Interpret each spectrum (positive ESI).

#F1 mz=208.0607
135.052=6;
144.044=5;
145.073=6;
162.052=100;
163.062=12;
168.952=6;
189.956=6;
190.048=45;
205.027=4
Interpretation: Ion formula C10H10NO4+; adduct and structure open. A better scan would help confirm this. tR 57 s.

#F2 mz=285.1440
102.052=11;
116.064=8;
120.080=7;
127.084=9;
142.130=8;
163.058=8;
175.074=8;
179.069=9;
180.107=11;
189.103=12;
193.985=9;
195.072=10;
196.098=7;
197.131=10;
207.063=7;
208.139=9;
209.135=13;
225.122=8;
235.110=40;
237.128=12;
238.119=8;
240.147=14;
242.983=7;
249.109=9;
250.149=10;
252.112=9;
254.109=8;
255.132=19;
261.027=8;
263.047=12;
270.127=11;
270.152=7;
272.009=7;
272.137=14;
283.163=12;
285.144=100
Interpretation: Precursor loses CH2O to 255.132, C2H4O2 to 225.122. No confident formula. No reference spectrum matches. tR 129 s.

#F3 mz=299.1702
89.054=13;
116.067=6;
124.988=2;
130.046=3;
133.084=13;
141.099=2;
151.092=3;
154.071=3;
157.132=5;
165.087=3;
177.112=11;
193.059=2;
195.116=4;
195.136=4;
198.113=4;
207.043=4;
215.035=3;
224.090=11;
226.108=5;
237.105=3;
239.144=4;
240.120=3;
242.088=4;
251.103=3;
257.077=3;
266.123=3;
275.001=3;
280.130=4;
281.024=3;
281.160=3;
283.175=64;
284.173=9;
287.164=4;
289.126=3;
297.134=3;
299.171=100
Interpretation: Ranked ion formulas (unconfirmed): C13H23N4O4+, score 0.65. The first would be C13H22N4O4 as [M+H]+. Under C13H23N4O4+: assigned ions: 281.160 C13H21N4O3+, 226.108 C11H16NO4+, 224.090 C11H14NO4+, 198.113 C10H16NO3+, 165.087 C5H13N2O4+, 157.132 C8H17N2O+. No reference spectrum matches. tR 130 s.

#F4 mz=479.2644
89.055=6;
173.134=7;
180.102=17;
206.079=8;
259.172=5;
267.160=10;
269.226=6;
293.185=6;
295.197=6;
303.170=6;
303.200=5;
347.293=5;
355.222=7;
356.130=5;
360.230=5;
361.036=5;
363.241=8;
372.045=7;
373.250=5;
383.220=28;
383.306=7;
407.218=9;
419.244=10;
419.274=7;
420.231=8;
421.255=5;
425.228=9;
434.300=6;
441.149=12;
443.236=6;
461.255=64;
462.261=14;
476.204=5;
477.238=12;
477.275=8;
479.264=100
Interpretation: Precursor loses H2O to 461.255, 3 H2O to 425.228, C2H4O2 to 419.244. Ranked ion formulas (unconfirmed): C27H35N4O4+, score 0.24. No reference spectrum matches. tR 186 s.

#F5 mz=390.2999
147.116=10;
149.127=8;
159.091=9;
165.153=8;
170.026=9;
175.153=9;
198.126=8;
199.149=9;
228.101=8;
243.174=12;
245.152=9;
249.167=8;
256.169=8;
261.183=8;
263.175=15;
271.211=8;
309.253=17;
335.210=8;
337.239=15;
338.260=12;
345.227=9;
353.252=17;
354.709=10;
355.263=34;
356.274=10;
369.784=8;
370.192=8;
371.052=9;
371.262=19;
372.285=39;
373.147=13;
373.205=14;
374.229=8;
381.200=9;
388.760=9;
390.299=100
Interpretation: Tentative composition C24H40NO3+. tR 197 s.

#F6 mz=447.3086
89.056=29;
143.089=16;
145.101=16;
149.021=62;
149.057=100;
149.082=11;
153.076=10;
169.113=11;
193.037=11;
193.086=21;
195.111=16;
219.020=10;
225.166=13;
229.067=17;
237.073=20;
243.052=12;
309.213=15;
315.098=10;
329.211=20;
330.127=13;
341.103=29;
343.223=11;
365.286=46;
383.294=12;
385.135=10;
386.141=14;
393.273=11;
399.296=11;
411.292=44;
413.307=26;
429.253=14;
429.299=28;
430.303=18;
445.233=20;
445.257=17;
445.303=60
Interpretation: Tentative composition C27H43O5+. Estimated probability 0.70. tR 219 s.
Candidates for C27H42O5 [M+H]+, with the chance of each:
  0.32 CC(CCC(=O)O)C1CCC2(C)C3C(=O)CC4C(C)(C)C(O)CCC4(C)C3C(=O)CC12C
  0.68 not listed
Annotated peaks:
  145.101: C11H13+
  149.021: C8H5O3+
  149.057: C9H9O2+
  153.076: C5H13O5+
  193.086: C11H13O3+
  237.073: C12H13O5+
  329.211: C21H29O3+
  343.223: C22H31O3+
  365.286: C26H37O+ (CH6O4 lost)
  383.294: C26H39O2+ (CH2O2 + H2O lost)
  393.273: C27H37O2+ (3 H2O lost)
  411.292: C27H39O3+ (2 H2O lost)
  429.299: C27H41O4+ (H2O lost)

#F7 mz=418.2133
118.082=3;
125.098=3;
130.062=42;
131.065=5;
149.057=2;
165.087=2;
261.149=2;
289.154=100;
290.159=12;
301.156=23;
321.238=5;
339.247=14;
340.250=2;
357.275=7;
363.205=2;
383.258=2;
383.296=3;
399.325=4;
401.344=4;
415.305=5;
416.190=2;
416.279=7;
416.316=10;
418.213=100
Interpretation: Ion C25H28N3O3+, likely [M+H]+ of C25H27N3O3; structure open. Estimated probability 0.82. tR 229 s.
Annotated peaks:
  289.154: C16H21N2O3+
  418.213: C25H28N3O3+ precursor

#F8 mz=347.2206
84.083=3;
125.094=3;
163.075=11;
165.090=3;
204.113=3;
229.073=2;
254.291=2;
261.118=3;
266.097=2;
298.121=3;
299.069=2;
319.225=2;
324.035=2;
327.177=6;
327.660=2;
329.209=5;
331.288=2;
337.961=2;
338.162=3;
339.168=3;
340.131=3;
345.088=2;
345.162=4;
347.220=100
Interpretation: Tentative composition C21H31O4+. tR 259 s.

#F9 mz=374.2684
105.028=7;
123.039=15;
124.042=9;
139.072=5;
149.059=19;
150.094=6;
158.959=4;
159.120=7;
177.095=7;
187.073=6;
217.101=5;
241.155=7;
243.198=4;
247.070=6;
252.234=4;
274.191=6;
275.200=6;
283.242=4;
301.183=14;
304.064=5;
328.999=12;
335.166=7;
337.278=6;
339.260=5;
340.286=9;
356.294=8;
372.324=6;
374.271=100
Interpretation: Tentative composition C23H36NO3+. tR 262 s.

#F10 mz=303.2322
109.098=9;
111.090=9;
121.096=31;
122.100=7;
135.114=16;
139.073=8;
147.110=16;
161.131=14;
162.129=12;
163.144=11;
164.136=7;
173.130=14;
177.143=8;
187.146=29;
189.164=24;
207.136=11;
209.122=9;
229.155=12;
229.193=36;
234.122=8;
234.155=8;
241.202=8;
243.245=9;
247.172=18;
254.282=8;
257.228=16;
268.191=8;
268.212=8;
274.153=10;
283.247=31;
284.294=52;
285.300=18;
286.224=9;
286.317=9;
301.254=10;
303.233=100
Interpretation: Tentative composition C20H31O2+. tR 264 s.

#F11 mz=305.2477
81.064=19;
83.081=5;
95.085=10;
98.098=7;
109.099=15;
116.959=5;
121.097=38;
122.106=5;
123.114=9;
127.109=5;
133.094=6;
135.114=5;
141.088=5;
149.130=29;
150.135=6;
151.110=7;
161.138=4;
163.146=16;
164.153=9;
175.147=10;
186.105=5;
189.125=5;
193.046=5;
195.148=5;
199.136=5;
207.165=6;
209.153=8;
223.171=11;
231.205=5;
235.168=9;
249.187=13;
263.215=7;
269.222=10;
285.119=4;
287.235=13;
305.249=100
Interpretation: Ion formula C20H33O2+; adduct and structure open. tR 269 s.

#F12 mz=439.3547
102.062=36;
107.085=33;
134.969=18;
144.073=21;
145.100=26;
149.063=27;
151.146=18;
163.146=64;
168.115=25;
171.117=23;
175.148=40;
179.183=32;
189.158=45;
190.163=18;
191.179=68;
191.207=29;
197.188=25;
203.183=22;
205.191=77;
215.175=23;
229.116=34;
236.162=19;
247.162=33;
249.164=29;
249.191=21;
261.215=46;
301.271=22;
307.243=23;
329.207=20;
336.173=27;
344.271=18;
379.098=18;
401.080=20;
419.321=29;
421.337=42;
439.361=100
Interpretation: Ranked ion formulas (unconfirmed): C25H47N2O4+, score 0.16. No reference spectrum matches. tR 305 s.

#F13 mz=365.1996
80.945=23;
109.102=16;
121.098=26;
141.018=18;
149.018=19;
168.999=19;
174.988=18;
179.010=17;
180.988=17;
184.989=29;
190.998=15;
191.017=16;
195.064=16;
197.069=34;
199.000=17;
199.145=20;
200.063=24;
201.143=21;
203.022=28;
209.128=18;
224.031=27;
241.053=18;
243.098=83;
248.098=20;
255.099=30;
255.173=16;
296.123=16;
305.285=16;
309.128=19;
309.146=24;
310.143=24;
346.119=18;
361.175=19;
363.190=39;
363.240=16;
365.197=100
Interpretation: Small ions: 109.102 C8H13+. No confident formula. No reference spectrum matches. tR 336 s.

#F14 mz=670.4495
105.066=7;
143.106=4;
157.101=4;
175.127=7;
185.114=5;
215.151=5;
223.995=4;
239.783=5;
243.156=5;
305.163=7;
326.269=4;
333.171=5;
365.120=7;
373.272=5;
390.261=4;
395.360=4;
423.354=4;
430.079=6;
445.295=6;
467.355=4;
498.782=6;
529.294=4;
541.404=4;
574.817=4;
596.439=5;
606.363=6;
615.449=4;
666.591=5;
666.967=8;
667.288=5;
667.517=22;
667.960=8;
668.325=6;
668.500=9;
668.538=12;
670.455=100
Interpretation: Precursor loses C5H7NO3 to 541.404. Small ions: 157.101 C12H13+. No confident formula. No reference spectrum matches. tR 342 s.

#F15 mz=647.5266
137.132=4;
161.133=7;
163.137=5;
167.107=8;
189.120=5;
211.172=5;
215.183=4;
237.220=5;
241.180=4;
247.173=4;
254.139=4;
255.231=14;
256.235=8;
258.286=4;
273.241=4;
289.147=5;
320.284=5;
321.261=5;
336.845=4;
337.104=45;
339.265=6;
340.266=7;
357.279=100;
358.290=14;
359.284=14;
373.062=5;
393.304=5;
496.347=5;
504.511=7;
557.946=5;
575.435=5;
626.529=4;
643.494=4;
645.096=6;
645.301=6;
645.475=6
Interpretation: Tentative composition C40H71O6+. Estimated probability 0.57. tR 360 s.
Annotated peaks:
  137.132: C10H17+
  161.133: C12H17+
  167.107: C10H15O2+
  237.220: C16H29O+
  241.180: C14H25O3+
  255.231: C16H31O2+
  273.241: C16H33O3+
  321.261: C17H37O5+
  339.265: C24H35O+
  357.279: C24H37O2+

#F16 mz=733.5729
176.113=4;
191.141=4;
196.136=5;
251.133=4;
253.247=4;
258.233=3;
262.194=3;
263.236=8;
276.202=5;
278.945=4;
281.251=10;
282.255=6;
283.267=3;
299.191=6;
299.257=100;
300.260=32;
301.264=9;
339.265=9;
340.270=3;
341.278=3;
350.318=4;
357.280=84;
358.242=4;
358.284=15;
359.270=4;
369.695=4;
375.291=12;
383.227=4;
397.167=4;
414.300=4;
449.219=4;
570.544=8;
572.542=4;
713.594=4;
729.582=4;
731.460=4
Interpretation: Tentative composition C41H82O8P+. Estimated probability 0.55. tR 383 s.
Annotated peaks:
  263.236: C18H31O+
  299.257: C18H35O3+
  357.280: C24H37O2+
  375.291: C24H39O3+

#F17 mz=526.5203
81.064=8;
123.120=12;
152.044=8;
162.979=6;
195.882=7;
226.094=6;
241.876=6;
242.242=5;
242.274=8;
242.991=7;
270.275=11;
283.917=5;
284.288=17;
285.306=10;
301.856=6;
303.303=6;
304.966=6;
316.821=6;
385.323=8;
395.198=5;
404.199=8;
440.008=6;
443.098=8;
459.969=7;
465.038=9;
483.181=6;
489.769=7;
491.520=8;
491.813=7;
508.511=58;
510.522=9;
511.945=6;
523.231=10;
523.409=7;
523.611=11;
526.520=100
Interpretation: Tentative composition C33H68NO3+. tR 422 s.

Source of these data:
Organism: Homo sapiens
MS platform: maXis
This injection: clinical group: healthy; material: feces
Data set: DrugMetabolism
Tags: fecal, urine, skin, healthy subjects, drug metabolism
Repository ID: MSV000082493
